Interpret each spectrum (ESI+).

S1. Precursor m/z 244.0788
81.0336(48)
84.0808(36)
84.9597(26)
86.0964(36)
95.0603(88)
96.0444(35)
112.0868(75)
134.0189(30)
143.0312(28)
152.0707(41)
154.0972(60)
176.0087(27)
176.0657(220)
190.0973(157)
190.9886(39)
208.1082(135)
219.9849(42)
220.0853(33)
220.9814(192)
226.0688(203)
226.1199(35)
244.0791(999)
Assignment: Composition C8H15NNaO6+; not identified further. A better scan would help confirm this. Eluted at 0.3 min.

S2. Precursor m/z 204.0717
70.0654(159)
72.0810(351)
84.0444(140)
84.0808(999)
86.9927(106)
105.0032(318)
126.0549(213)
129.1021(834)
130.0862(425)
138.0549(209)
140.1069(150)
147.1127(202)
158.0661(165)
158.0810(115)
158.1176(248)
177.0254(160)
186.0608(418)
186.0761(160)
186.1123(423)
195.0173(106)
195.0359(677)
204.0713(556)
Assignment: Neutral losses: H2O to 186.0608, CH2O2 to 158.0661. No formula scored well. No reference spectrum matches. Eluted at 0.3 min.

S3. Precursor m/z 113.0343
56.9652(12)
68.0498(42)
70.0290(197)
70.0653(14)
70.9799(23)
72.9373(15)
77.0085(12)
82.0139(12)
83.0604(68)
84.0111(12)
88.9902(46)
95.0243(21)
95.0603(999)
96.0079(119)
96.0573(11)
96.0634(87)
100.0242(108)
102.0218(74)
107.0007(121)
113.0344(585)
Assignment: Ion C4H5N2O2+, likely [M+H]+ of C4H4N2O2; structure open. Much of the strong signal is not assigned to this ion. Eluted at 0.3 min.

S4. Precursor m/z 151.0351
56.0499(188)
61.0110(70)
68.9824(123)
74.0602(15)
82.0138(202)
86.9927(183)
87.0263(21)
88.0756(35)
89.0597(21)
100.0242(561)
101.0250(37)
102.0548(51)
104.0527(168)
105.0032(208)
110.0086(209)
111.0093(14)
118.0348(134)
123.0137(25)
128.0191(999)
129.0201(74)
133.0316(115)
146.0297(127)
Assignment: Reads as magnesium adduct ion (MgC5H7N2O2+). Eluted at 0.3 min.

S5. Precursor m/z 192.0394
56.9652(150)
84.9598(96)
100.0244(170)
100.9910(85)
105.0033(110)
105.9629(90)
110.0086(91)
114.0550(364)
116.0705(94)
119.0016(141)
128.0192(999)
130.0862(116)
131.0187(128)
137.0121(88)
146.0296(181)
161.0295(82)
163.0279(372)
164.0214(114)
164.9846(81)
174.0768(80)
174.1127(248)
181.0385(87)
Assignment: Fragments with one fitting formula: 114.0550 C5H8NO2+. No formula scored well. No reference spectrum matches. Eluted at 0.3 min.

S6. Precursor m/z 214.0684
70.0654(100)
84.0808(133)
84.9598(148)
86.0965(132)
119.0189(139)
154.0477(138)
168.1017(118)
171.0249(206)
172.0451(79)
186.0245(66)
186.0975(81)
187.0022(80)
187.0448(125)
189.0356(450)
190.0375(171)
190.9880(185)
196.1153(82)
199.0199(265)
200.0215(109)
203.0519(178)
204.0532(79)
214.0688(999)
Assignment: Ion formula probably C7H13NNaO5+. A better scan would help confirm this. Eluted at 0.3 min.

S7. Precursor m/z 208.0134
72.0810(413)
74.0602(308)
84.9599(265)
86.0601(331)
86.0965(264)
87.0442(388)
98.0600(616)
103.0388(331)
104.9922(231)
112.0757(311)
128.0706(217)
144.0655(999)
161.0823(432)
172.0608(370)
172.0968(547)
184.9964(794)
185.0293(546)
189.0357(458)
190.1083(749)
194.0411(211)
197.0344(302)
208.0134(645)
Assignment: Reads as inorganic or metal-containing ion. A better scan would help confirm this. Eluted at 0.3 min.

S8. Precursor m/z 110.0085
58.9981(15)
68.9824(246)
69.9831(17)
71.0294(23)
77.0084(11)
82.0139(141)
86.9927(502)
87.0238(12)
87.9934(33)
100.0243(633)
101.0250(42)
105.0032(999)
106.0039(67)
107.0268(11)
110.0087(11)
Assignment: Reads as magnesium adduct ion (MgC3H4NO2+). Eluted at 0.3 min.

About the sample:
Organism: Homo sapiens
Instrument: Q Exactive
Study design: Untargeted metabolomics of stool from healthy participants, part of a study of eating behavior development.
Sample metadata: method: C18 RP-UHPLC, Q Exactive, positive mode; extract: ethanol-water (9:1); clinical group: healthy; material: stool
Project: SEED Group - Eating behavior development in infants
